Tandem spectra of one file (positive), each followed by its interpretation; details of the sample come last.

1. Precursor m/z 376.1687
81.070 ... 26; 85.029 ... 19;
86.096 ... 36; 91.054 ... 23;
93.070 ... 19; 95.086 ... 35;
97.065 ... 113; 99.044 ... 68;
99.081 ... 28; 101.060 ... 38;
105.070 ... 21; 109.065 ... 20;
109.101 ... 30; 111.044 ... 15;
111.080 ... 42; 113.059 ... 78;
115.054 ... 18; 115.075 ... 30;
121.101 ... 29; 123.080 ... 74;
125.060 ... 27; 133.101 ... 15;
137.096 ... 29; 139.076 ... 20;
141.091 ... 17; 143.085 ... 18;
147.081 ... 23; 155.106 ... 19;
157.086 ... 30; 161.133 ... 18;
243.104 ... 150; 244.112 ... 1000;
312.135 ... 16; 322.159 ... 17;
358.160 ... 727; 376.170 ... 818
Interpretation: Candidate ion formulas, none certain: C19H26N3O3S+, score 0.87. The first would be C19H25N3O3S as [M+H]+. If C19H26N3O3S+: assigned ions: 358.160 C19H24N3O2S+, 113.059 C6H9O2+, 111.080 C7H11O+, 99.044 C5H7O2+, 97.065 C6H9O+. RT 243 s.

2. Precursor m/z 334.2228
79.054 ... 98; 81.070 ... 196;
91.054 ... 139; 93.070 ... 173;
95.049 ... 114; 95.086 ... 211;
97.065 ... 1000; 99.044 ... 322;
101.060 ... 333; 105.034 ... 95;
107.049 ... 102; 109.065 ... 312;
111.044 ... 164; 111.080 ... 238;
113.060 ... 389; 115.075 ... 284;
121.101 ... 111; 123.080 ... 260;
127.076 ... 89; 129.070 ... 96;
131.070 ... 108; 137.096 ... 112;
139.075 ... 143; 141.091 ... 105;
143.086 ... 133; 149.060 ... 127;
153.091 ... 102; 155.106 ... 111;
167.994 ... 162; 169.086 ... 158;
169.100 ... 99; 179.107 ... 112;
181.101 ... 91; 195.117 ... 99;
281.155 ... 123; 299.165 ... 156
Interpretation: Tentative composition C16H32NO6+. RT 244 s.
Fragment ions: 181.101 = C14H13+; 179.107 = C11H15O2+; 169.100 = C13H13+; 169.086 = C9H13O3+; 155.106 = C9H15O2+; 153.091 = C9H13O2+; 149.060 = C9H9O2+; 143.086 = C11H11+; 141.091 = C8H13O2+; 139.075 = C8H11O2+; 137.096 = C9H13O+; 131.070 = C6H11O3+; 129.070 = C10H9+; 127.076 = C7H11O2+; 121.101 = C9H13+; 115.075 = C6H11O2+; 113.060 = C6H9O2+; 111.080 = C7H11O+; 111.044 = C6H7O2+; 109.065 = C7H9O+; 107.049 = C7H7O+; 105.034 = C7H5O+; 101.060 = C5H9O2+; 99.044 = C5H7O2+; 97.065 = C6H9O+; 95.086 = C7H11+; 95.049 = C6H7O+; 93.070 = C7H9+; 91.054 = C7H7+; 81.070 = C6H9+; 79.054 = C6H7+

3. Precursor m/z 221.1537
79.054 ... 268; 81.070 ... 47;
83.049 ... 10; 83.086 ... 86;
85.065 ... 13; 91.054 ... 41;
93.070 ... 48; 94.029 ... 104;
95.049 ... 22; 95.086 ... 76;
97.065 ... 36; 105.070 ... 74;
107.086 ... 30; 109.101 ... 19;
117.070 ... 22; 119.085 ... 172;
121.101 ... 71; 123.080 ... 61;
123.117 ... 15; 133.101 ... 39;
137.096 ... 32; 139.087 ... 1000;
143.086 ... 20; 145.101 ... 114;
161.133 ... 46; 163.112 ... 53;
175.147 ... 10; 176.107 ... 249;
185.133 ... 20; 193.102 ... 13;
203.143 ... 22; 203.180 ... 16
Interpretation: C14H21O2+; most likely C14H20O2 as [M+H]+. No structure assigned. Much of the strong signal is not assigned to this ion. RT 255 s.

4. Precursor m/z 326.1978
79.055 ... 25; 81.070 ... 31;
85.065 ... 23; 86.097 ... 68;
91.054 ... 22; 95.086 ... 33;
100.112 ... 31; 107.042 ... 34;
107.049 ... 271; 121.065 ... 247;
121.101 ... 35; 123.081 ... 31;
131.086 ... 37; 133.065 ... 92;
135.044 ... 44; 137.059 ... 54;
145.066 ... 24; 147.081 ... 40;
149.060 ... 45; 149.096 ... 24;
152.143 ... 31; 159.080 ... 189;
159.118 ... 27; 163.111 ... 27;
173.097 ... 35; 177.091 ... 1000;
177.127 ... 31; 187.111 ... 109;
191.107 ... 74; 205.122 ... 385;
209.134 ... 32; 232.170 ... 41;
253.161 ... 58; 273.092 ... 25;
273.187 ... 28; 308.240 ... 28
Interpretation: By mass alone: 121.065 C8H9O+, 107.049 C7H7O+, 86.097 C5H12N+. RT 231 s.

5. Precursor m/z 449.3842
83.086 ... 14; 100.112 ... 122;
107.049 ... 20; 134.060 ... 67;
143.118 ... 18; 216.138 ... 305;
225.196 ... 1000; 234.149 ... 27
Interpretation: Possibly a dimer of the ion at 225.196. By mass alone: 100.112 C6H14N+. Candidate ion formulas, none certain: C26H49N4O2+, score 0.11. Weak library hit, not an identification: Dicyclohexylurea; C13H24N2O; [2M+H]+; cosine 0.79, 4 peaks. RT 252 s.

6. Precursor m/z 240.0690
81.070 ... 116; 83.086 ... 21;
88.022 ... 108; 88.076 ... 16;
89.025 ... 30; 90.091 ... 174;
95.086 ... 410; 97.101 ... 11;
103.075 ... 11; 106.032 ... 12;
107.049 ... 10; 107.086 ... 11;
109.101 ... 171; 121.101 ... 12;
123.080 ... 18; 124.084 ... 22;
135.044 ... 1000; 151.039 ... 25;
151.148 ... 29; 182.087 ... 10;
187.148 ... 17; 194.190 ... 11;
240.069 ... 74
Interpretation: Candidate ion formulas, none certain: C11H14NO3S+, score 0.76. The first would be C11H13NO3S as [M+H]+. If C11H14NO3S+: fragment formulas: 135.044 C8H7O2+, 109.101 C8H13+, 95.086 C7H11+, 88.022 C3H6NS+, 81.070 C6H9+. RT 244 s.

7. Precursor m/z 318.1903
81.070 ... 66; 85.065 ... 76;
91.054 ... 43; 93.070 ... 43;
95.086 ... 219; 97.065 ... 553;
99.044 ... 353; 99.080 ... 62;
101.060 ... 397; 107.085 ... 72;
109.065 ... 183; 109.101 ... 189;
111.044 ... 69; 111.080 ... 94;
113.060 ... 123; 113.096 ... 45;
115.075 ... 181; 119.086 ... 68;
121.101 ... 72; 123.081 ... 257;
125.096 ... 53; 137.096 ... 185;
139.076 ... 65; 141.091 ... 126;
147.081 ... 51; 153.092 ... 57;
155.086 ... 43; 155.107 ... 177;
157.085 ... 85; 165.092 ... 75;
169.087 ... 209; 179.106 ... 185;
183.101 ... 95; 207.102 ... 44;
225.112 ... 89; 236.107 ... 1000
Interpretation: By mass alone: 169.087 C9H13O3+, 155.107 C9H15O2+, 141.091 C8H13O2+, 139.076 C8H11O2+, 137.096 C9H13O+, 125.096 C8H13O+, 121.101 C9H13+, 119.086 C9H11+, 115.075 C6H11O2+, 113.060 C6H9O2+, 111.080 C7H11O+, 111.044 C6H7O2+, 109.101 C8H13+, 109.065 C7H9O+, 107.085 C8H11+, 101.060 C5H9O2+, 99.080 C6H11O+, 99.044 C5H7O2+, 97.065 C6H9O+, 95.086 C7H11+, 85.065 C5H9O+, 81.070 C6H9+. RT 222 s.

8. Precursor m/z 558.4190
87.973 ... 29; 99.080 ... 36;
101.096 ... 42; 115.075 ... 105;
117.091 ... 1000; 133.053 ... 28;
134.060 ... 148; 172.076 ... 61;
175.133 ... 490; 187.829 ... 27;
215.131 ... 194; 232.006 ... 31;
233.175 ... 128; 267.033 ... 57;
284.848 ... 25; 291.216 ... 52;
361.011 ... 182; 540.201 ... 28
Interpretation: [M+NH4]+ of C27H56O10; best candidate, uncertain: PPG (9), CC(O)COC(C)COC(C)COC(C)COC(C)COC(C)COC(C)COC(C)COC(C)CO. Likely class: Organooxygen compounds. RT 251 s.
Fragment ions: 233.175 = C12H25O4+; 215.131 = C14H17NO+•; 175.133 = C9H19O3+; 172.076 = C11H10NO+; 117.091 = C6H13O2+; 115.075 = C6H11O2+; 101.096 = C6H13O+
Possible structures for C27H56O10 [M+NH4]+ (probability): PPG (9), CC(O)COC(C)COC(C)COC(C)COC(C)COC(C)COC(C)COC(C)COC(C)CO: 0.64; something else: 0.36

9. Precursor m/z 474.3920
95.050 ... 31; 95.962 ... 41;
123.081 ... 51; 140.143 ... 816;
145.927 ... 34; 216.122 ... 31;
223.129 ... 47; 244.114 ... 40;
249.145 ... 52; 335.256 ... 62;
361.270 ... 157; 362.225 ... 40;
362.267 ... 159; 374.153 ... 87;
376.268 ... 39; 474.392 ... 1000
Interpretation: By mass alone: 140.143 C9H18N+. RT 234 s.

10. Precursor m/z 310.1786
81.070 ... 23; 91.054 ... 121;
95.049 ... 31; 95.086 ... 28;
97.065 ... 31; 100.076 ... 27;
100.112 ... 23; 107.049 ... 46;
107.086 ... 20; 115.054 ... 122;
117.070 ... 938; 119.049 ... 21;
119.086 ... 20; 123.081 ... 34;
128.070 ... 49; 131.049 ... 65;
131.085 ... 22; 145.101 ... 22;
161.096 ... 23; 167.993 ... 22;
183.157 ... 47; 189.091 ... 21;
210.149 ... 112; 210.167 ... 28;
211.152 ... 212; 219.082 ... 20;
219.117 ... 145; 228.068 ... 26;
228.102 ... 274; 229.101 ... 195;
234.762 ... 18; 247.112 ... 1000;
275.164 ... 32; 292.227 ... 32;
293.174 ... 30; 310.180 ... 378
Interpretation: Tentative composition C20H24NO2+. RT 233 s.
Fragment ions: 310.180 = precursor; 247.112 = C18H15O+ (loss of C2H9NO); 229.101 = C18H13+ (loss of C2H11NO2); 228.102 = C14H14NO2+ (loss of C6H10); 219.117 = C17H15+ (loss of C3H9NO2); 210.149 = C12H20NO2+; 131.049 = C9H7O+; 128.070 = C6H10NO2+; 117.070 = C9H9+; 115.054 = C9H7+; 107.049 = C7H7O+; 91.054 = C7H7+

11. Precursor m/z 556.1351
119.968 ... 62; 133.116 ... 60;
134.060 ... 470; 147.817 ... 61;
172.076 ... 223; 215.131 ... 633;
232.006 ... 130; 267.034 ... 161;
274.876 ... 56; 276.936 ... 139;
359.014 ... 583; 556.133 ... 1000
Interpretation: Candidate ion formulas, none certain: C26H28ClNNaO9+, score 0.33. RT 253 s.

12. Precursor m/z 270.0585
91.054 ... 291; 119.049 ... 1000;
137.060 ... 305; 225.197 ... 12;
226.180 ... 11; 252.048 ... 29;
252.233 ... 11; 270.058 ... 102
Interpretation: Candidate ion formulas, none certain: C9H13NNaO7+, score 0.59; C15H12NO2S+, score 0.41. The first would be C9H13NO7 as [M+Na]+. If C9H13NNaO7+: assigned ions: 137.060 C8H9O2+, 119.049 C8H7O+, 91.054 C7H7+. RT 246 s.

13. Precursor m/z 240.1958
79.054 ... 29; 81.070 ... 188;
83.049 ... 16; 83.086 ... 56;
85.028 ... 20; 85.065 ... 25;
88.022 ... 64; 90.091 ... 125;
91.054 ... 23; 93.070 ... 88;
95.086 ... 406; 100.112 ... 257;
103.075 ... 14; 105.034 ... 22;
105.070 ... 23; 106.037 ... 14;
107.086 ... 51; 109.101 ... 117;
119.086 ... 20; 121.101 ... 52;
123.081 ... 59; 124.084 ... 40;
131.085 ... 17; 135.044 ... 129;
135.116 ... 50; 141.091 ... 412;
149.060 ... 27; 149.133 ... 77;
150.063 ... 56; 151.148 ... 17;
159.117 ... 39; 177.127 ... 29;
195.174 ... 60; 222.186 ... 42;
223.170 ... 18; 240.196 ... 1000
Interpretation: Ion formula C14H26NO2+; adduct and structure open. This scan alone may not settle the call. RT 247 s.
Fragment ions: 240.196 = precursor; 223.170 = C14H23O2+ (loss of NH3); 222.186 = C14H24NO+ (loss of H2O); 195.174 = C13H23O+ (loss of CH3NO); 177.127 = C12H17O+ (loss of C2H9NO); 159.117 = C12H15+ (loss of C2H11NO2); 151.148 = C11H19+ (loss of C3H7NO2); 149.133 = C11H17+ (loss of C3H9NO2); 141.091 = C8H13O2+ (loss of C6H13N); 135.116 = C10H15+; 131.085 = C10H11+; 121.101 = C9H13+; 119.086 = C9H11+; 109.101 = C8H13+; 107.086 = C8H11+; 105.070 = C8H9+; 105.034 = C7H5O+; 100.112 = C6H14N+; 95.086 = C7H11+; 93.070 = C7H9+; 91.054 = C7H7+; 90.091 = C4H12NO+; 85.065 = C5H9O+; 85.028 = C4H5O2+; 83.086 = C6H11+; 81.070 = C6H9+; 79.054 = C6H7+

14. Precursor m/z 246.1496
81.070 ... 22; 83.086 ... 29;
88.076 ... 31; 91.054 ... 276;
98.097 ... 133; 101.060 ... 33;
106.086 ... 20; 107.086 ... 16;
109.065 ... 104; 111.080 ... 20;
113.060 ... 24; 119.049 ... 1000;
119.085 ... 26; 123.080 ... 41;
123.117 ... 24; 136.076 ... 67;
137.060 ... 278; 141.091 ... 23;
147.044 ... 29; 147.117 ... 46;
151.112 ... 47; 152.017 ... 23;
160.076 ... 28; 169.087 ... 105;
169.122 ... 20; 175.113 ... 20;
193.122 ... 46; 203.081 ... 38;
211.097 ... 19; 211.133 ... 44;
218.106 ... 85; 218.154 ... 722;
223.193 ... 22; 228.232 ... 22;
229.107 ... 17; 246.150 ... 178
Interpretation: Mass differences fit CO to 218.154. By mass alone: 137.060 C8H9O2+, 136.076 C8H10NO+, 109.065 C7H9O+, 98.097 C6H12N+, 91.054 C7H7+. Candidate ion formulas, none certain: C15H20NO2+, score 0.37. RT 228 s.

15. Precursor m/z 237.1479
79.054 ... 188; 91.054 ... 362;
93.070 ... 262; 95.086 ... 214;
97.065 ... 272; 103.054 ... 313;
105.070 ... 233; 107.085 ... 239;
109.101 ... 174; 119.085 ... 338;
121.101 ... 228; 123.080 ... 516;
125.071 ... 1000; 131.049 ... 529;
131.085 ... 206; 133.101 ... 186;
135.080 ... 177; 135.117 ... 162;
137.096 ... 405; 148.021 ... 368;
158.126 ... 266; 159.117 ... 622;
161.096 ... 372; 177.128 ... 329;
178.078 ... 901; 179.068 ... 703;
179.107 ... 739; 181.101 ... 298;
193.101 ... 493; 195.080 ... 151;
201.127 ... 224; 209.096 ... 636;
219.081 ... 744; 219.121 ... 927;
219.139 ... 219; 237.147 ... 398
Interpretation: Ion formula C14H21O3+; adduct and structure open. This scan alone may not settle the call. RT 234 s.
Fragment ions: 237.147 = precursor; 219.139 = C14H19O2+ (loss of H2O); 201.127 = C14H17O+ (loss of 2 H2O); 179.107 = C11H15O2+ (loss of C3H6O); 177.128 = C12H17O+ (loss of C2H4O2); 161.096 = C11H13O+ (loss of C3H8O2); 159.117 = C12H15+ (loss of C2H6O3); 137.096 = C9H13O+; 135.117 = C10H15+; 135.080 = C9H11O+; 133.101 = C10H13+; 131.085 = C10H11+; 121.101 = C9H13+; 119.085 = C9H11+; 109.101 = C8H13+; 107.085 = C8H11+; 105.070 = C8H9+; 103.054 = C8H7+; 97.065 = C6H9O+; 95.086 = C7H11+; 93.070 = C7H9+; 91.054 = C7H7+; 79.054 = C6H7+

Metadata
Organism: Marinobacter
Instrument: Q Exactive
Preparation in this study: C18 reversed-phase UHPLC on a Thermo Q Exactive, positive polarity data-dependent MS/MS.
Run details: treatment: iron 3 mM
Study: Bacterial inhibitory zone exp 20190118
